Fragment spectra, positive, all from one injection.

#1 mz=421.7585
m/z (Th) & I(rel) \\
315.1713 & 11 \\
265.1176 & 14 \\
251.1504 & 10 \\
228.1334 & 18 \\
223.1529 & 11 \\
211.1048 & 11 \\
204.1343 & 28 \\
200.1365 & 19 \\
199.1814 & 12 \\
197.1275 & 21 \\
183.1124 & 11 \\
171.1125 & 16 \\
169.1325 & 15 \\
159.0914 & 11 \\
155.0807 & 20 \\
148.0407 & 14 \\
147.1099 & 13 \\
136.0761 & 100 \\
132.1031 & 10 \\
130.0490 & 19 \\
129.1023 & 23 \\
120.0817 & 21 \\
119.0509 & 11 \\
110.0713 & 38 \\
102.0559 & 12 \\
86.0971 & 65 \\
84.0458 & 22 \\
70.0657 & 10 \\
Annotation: By mass alone: 159.0914 C10H11N2+, 136.0761 C8H10NO+, 110.0713 C5H8N3+, 70.0657 C4H8N+. Formula: undetermined. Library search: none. RT 176 s.

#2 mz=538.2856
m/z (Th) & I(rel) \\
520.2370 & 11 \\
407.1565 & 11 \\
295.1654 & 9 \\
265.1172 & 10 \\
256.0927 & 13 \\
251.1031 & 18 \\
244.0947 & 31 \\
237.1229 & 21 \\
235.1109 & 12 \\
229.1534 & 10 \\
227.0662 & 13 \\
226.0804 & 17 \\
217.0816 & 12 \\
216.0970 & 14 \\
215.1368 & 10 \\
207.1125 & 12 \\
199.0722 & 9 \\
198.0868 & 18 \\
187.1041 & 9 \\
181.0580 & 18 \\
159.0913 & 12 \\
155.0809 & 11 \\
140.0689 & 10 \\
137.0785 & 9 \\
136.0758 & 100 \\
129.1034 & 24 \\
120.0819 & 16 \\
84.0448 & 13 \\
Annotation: By mass alone: 159.0913 C10H11N2+, 136.0758 C8H10NO+, 84.0448 C4H6NO+. Formula: undetermined. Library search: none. RT 174 s.

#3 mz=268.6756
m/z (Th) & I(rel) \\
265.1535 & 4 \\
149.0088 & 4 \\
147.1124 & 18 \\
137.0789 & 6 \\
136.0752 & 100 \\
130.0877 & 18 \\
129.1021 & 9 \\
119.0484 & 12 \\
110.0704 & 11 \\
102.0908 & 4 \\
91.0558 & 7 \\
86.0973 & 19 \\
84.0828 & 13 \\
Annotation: Formula: undetermined. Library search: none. RT 131 s.

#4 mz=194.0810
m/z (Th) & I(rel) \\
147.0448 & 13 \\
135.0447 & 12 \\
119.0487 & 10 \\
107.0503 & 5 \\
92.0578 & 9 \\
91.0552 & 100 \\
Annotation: Neutral losses: C2H5NO2 to 119.0487. Best ion formula, uncertain: C10H12NO3+. The call may need more than this one scan. Estimated probability 0.75. RT 138 s.

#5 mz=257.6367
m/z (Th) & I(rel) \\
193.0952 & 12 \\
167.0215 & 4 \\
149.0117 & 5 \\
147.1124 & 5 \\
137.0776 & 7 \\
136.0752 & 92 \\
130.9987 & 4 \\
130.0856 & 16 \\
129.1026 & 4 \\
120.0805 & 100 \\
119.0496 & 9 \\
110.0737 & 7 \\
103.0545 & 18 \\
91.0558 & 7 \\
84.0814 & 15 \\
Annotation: Formula: undetermined. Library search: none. RT 112 s.

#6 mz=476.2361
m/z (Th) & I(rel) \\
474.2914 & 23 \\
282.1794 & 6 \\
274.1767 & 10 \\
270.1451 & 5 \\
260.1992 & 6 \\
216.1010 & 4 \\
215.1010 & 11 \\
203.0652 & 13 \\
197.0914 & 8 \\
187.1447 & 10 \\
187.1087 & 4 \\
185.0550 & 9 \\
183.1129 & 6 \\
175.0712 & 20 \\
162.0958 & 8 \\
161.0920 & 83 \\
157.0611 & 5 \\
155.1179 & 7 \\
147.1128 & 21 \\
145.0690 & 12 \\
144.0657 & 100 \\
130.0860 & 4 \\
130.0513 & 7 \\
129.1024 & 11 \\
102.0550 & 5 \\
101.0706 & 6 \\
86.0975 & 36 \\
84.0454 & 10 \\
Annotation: By mass alone: 161.0920 C6H13N2O3+, 155.1179 C8H15N2O+, 147.1128 C6H15N2O2+, 144.0657 C6H10NO3+, 101.0706 C4H9N2O+. Formula: undetermined. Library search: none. RT 100 s.

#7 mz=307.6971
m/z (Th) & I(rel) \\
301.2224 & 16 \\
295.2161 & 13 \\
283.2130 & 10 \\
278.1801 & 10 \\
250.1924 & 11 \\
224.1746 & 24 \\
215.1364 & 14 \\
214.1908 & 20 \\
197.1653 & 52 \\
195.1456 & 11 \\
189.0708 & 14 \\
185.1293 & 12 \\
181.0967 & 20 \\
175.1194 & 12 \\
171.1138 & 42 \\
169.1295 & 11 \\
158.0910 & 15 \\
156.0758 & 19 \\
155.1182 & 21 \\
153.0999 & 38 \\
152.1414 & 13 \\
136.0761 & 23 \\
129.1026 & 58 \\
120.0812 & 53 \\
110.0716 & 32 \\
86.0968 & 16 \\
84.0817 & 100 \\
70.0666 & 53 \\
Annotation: By mass alone: 86.0968 C5H12N+. Formula: undetermined. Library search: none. RT 156 s.

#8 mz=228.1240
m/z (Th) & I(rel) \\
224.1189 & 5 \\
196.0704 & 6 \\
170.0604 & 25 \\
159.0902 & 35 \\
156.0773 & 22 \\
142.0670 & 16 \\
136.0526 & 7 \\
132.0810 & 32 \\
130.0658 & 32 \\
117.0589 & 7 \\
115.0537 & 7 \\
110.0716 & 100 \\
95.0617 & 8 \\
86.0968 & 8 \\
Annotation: By mass alone: 110.0716 C5H8N3+, 86.0968 C5H12N+. Formula: undetermined. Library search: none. RT 95 s.

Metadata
Organism or sample type: Mus musculus
MS platform: impact
Preparation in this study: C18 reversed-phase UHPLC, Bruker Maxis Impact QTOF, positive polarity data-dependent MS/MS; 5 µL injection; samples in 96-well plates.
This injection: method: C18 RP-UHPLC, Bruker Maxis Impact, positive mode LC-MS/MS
